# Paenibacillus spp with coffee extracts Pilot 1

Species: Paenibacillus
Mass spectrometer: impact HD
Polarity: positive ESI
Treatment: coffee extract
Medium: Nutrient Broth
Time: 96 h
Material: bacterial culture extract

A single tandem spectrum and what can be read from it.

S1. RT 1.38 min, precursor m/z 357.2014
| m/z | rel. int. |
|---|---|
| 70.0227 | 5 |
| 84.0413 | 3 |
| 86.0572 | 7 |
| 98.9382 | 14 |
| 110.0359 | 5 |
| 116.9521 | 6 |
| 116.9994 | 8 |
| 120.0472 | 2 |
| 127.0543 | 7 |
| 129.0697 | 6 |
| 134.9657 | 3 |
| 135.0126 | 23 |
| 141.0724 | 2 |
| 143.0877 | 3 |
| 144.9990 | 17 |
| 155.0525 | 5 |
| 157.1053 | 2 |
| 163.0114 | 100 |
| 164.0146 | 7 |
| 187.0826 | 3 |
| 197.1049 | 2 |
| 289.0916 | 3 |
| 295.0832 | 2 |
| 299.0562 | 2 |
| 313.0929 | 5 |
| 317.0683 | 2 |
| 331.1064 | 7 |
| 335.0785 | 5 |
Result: By mass alone: 127.0543 C10H7+.
